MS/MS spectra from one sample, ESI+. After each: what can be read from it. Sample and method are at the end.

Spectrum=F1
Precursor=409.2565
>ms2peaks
1) 251.126|22 (C12H20NaO4+ loss of C9H18O2)
2) 252.129|3
3) 295.189|49 (C15H28NaO4+ loss of C6H10O2)
4) 296.188|5
5) 369.235|2
6) 409.256|100 (C21H38NaO6+ (precursor))
-> Ion formula probably C21H38NaO6+. Eluted at 4.0 min.

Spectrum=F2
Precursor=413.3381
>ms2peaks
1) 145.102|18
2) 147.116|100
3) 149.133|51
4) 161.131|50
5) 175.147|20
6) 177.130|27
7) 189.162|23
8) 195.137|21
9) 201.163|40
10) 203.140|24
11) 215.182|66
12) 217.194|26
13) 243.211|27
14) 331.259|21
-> Low-mass fragments fit 149.133 C11H17+, 147.116 C11H15+. Eluted at 4.2 min.

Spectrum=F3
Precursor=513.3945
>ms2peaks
1) 145.101|10 (C11H13+)
2) 147.116|6 (C11H15+)
3) 159.117|6 (C12H15+)
4) 185.132|6 (C14H17+)
5) 199.148|8 (C15H19+)
6) 213.164|9 (C16H21+)
7) 227.179|7 (C17H23+)
8) 245.154|10 (C16H21O2+)
9) 247.169|11 (C16H23O2+)
10) 254.203|7
11) 255.210|6 (C19H27+)
12) 273.185|8 (C18H25O2+)
13) 355.264|100 (C24H35O2+ loss of C9H18O2)
14) 356.267|31
-> Ion C33H53O4+, likely [M+H-2H2O]+ of C33H56O6; structure open. Likely class: Steroids and steroid derivatives. Eluted at 4.3 min.
Structure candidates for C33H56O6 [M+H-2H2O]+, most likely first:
  CCCCCCCCC(=O)OC1CCC2(C)C(C1)CC(O)C1C2CC(O)C2(C)C(C(C)CCC(=O)O)CCC12 (0.18)
  CCC(C)C(=O)OC1CCC2(C)C(C1)CC(O)C1C2CC(O)C2(C)C(C(C)CCC(=O)OC(C)(C)C)CCC12 (0.03)
  not listed (0.79)

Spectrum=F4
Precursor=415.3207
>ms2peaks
1) 145.100|24 (C11H13+)
2) 159.116|30 (C12H15+)
3) 171.116|22 (C13H15+)
4) 199.148|22 (C15H19+)
5) 213.164|41 (C16H21+)
6) 227.176|27
7) 241.197|21
8) 245.155|39
9) 319.242|30 (C24H31+ loss of C3H12O3)
10) 337.252|20 (C24H33O+ loss of C3H10O2)
11) 355.263|100 (C24H35O2+ loss of C3H8O)
12) 356.268|24
13) 397.310|61 (C27H41O2+ loss of H2O)
14) 398.313|25
-> [M+H-2H2O]+ of C27H46O5; a weak lead is CC(C)OC(=O)CCC(C)C1CCC2C3C(O)CC4CC(O)CCC4(C)C3CC(O)C12C or something close to it. Likely class: Steroids and steroid derivatives. Eluted at 4.9 min.
Structure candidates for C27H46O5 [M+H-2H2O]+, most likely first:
  CC(C)OC(=O)CCC(C)C1CCC2C3C(O)CC4CC(O)CCC4(C)C3CC(O)C12C (0.39)
  CCCOC(=O)CCC(C)C1CCC2C3C(O)CC4CC(O)CCC4(C)C3CC(O)C12C (0.12)
  CC(C)OC1CCC2(C)C(C1)CC(O)C1C2CC(O)C2(C)C(C(C)CCC(=O)O)CCC12 (0.06)
  not listed (0.43)

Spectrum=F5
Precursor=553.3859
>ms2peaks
1) 223.097|1
2) 225.112|1
3) 267.121|1
4) 395.255|61 (C24H36NaO3+ loss of C9H18O2)
5) 396.259|12
6) 397.259|2
7) 550.627|22
8) 551.631|8
9) 553.387|100 (C33H54NaO5+ (precursor))
-> Ion formula probably C33H54NaO5+. Another ion of the same compound would help confirm this. Eluted at 5.1 min.

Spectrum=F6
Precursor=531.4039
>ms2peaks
1) 147.115|5
2) 159.117|6 (C12H15+)
3) 161.132|5 (C12H17+)
4) 213.162|8
5) 215.181|5
6) 227.141|5
7) 245.156|8
8) 259.168|5 (C17H23O2+)
9) 261.187|6
10) 313.217|5 (C21H29O2+)
11) 337.255|12
12) 355.264|100 (C24H35O2+ loss of C9H20O3)
13) 356.267|31
14) 357.271|5
-> Ion C33H55O5+, likely [M+H]+ of C33H54O5; structure open. Likely class: Steroids and steroid derivatives. Eluted at 5.1 min.
Structure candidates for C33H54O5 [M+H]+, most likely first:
  CCC1(OC(=O)CCC(C)C2CCC3C4C(O)CC5CC(O)CCC5(C)C4CC(O)C23C)CC2CCC1C2 (0.22)
  not listed (0.78)

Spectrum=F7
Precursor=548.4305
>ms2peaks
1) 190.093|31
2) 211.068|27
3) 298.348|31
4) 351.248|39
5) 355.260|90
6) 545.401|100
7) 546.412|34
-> Ion formula probably C33H58NO5+. Another ion of the same compound would help confirm this. Much of the strong signal is not assigned to this ion. Eluted at 5.1 min.

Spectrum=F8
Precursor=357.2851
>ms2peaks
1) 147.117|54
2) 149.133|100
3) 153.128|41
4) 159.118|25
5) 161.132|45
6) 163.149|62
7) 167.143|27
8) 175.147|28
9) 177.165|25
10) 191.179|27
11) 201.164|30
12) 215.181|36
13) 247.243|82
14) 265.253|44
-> Low-mass fragments fit 153.128 C10H17O+, 149.133 C11H17+, 147.117 C11H15+. Eluted at 5.4 min.

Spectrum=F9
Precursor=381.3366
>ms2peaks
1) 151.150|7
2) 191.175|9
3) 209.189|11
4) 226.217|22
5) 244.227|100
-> Ion formula C24H45O3+; adduct and structure open. Another ion of the same compound would help confirm this. Much of the strong signal is not assigned to this ion. Eluted at 5.6 min.

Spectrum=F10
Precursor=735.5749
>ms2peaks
1) 197.079|4
2) 291.115|4
3) 293.131|4
4) 295.150|15
5) 307.146|5
6) 309.164|4
7) 355.264|33 (C24H35O2+)
8) 356.264|4
9) 379.283|100 (C21H40NaO4+)
10) 380.284|22
11) 381.195|4
12) 460.382|5
13) 465.316|41
14) 466.318|9
-> Ion formula probably C42H80NaO8+. Another ion of the same compound would help confirm this. Eluted at 5.7 min.

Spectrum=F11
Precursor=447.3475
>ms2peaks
1) 145.100|21
2) 147.117|24 (C11H15+)
3) 159.116|28 (C12H15+)
4) 185.132|19 (C14H17+)
5) 199.147|29
6) 211.148|28 (C16H19+)
7) 213.164|33 (C16H21+)
8) 227.141|22
9) 227.181|19
10) 229.159|15 (C16H21O+)
11) 319.246|18
12) 337.254|24
13) 411.326|100 (C28H43O2+ loss of 2 H2O)
14) 412.328|21
-> [M+H-H2O]+ of C28H48O5; a weak lead is CC(C)COC(=O)CCC(C)C1CCC2C3C(O)CC4CC(O)CCC4(C)C3CC(O)C12C or something close to it. Likely class: Steroids and steroid derivatives. Eluted at 5.9 min.
Structure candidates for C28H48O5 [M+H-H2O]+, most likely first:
  CC(CCC(=O)OC(C)(C)C)C1CCC2C3C(O)CC4CC(O)CCC4(C)C3CC(O)C12C (0.05)
  CC(C)COC(=O)CCC(C)C1CCC2C3C(O)CC4CC(O)CCC4(C)C3CC(O)C12C (0.05)
  not listed (0.90)

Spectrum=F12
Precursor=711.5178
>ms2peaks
1) 181.121|3
2) 209.077|2
3) 221.115|2 (C11H18NaO3+)
4) 237.103|2
5) 341.157|3 (C15H26NaO7+)
6) 355.265|4
7) 356.270|6 (C24H36O2+•)
8) 357.266|2
9) 395.256|25 (C24H36NaO3+)
10) 396.259|4
11) 553.387|45 (C33H54NaO5+ loss of C9H18O2)
12) 554.392|16
13) 555.393|6
14) 711.516|100 (C42H72NaO7+ (precursor))
-> Ion formula probably C42H72NaO7+. Another ion of the same compound would help confirm this. Eluted at 6.0 min.

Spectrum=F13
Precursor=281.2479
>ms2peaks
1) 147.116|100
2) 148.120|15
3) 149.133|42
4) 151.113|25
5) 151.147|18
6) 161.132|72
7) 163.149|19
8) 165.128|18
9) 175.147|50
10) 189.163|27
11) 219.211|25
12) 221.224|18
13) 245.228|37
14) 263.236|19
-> Ion C18H33O2+, likely [M+H]+ of C18H32O2; structure open. Eluted at 6.0 min.

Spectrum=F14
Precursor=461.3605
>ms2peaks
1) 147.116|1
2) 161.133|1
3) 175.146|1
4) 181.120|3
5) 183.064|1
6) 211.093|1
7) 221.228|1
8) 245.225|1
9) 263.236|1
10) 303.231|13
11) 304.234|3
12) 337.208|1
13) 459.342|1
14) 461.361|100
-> Ion formula C27H50NaO4+; adduct and structure open. Another ion of the same compound would help confirm this. Eluted at 6.0 min.

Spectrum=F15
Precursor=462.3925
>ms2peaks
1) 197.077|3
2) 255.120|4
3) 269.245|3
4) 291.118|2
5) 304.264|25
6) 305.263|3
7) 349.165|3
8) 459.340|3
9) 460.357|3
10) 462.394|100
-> Ion formula C27H53NNaO3+; adduct and structure open. Another ion of the same compound would help confirm this. Eluted at 6.1 min.

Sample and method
MS platform: maXis
Run type: standard
Material: synthetic acyl ester mixture with fatty acid C9:0
Method: LC-MS/MS, maXis Q-ToF, positive mode
Data set: Synthetic mixtures of acyl esters
Keywords: acyl esters, lipid
